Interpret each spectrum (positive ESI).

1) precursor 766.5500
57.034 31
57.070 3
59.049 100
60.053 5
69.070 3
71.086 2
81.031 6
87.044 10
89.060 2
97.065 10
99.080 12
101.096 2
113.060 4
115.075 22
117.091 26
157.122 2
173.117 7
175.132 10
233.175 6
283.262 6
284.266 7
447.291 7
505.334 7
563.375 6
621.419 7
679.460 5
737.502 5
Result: By mass alone: 173.117 C9H17O3+, 117.091 C6H13O2+, 115.075 C6H11O2+, 99.080 C6H11O+, 97.065 C6H9O+, 87.044 C4H7O2+, 59.049 C3H7O+, 57.034 C3H5O+. Retention 11.7 min.

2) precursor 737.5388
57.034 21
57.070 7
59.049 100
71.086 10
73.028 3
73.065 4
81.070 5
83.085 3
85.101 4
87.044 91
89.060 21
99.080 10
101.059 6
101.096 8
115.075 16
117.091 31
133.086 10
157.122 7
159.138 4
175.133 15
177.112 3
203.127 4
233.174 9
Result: By mass alone: 157.122 C9H17O2+, 133.086 C6H13O3+, 117.091 C6H13O2+, 115.075 C6H11O2+, 101.096 C6H13O+, 101.059 C5H9O2+, 99.080 C6H11O+, 89.060 C4H9O2+, 87.044 C4H7O2+, 71.086 C5H11+, 59.049 C3H7O+, 57.070 C4H9+, 57.034 C3H5O+. Ranked ion formulas (unconfirmed): C39H77O12+ (100% of fragment height). Retention 9.5 min.

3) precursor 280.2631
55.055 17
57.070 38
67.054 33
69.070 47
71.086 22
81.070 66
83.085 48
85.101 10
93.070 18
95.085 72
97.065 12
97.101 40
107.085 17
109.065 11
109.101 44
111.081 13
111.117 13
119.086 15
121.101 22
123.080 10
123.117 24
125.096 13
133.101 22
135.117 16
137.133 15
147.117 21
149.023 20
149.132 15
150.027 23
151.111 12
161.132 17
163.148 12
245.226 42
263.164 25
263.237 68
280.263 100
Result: Composition C18H34NO+; not identified further. Likely class: Fatty Acyls. Retention 7.5 min.
Peak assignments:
  280.263 C18H34NO+ (precursor)
  263.237 C18H31O+ loss of NH3
  245.226 C18H29+ loss of H2O + NH3
  163.148 C12H19+ loss of C6H15NO
  151.111 C10H15O+ loss of C8H19N
  149.132 C11H17+ loss of C7H17NO
  147.117 C11H15+ loss of C7H19NO
  137.133 C10H17+ loss of C8H17NO
  135.117 C10H15+ loss of C8H19NO
  133.101 C10H13+ loss of C8H21NO
  125.096 C8H13O+ loss of C10H21N
  123.117 C9H15+ loss of C9H19NO
  123.080 C8H11O+ loss of C10H23N
  121.101 C9H13+ loss of C9H21NO
  119.086 C9H11+ loss of C9H23NO
  111.117 C8H15+ loss of C10H19NO
  111.081 C7H11O+ loss of C11H23N
  109.101 C8H13+ loss of C10H21NO
  109.065 C7H9O+ loss of C11H25N
  107.085 C8H11+ loss of C10H23NO
  97.101 C7H13+ loss of C11H21NO
  97.065 C6H9O+ loss of C12H25N
  95.085 C7H11+ loss of C11H23NO
  93.070 C7H9+ loss of C11H25NO
  85.101 C6H13+ loss of C12H21NO
  83.085 C6H11+ loss of C12H23NO
  81.070 C6H9+ loss of C12H25NO
  71.086 C5H11+
  69.070 C5H9+
  67.054 C5H7+
  57.070 C4H9+
  55.055 C4H7+

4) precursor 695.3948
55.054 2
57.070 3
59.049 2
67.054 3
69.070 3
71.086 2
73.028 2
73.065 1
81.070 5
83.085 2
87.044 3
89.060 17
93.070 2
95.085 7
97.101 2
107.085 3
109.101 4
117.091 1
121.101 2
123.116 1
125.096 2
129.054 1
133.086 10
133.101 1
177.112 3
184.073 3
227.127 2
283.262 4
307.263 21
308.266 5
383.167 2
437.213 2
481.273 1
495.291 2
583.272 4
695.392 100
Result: By mass alone: 133.101 C10H13+, 133.086 C6H13O3+, 125.096 C8H13O+, 123.116 C9H15+, 121.101 C9H13+, 109.101 C8H13+, 107.085 C8H11+, 97.101 C7H13+, 95.085 C7H11+, 93.070 C7H9+, 89.060 C4H9O2+, 87.044 C4H7O2+, 83.085 C6H11+, 81.070 C6H9+, 73.065 C4H9O+, 73.028 C3H5O2+, 71.086 C5H11+, 69.070 C5H9+, 67.054 C5H7+, 59.049 C3H7O+, 57.070 C4H9+, 55.054 C4H7+. Ranked ion formulas (unconfirmed): C32H59N2O14+ (95% of fragment height). Retention 8.0 min.

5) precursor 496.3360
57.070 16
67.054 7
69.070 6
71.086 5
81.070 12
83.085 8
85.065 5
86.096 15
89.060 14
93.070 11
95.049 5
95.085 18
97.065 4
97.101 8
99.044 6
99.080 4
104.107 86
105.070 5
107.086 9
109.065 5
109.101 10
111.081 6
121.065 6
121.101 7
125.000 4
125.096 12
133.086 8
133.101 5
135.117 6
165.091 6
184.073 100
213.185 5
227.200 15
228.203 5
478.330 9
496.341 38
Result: By mass alone: 135.117 C10H15+, 133.101 C10H13+, 133.086 C6H13O3+, 125.096 C8H13O+, 121.101 C9H13+, 121.065 C8H9O+, 111.081 C7H11O+, 109.101 C8H13+, 107.086 C8H11+, 104.107 C5H14NO+, 99.044 C5H7O2+, 97.101 C7H13+, 95.085 C7H11+, 93.070 C7H9+, 89.060 C4H9O2+, 86.096 C5H12N+, 85.065 C5H9O+, 83.085 C6H11+, 81.070 C6H9+, 69.070 C5H9+, 67.054 C5H7+, 57.070 C4H9+. Retention 6.6 min.

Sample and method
Source given for the study: built environment
Mass spectrometer: Q Exactive
Material: metal surface swab
Surface location: door_handle_labOrOffice
Setting: office building
Method: C18 positive ESI Q Exactive Plus
Extract: 50% ethanol
Title: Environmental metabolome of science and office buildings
Keywords: built environment
Accession: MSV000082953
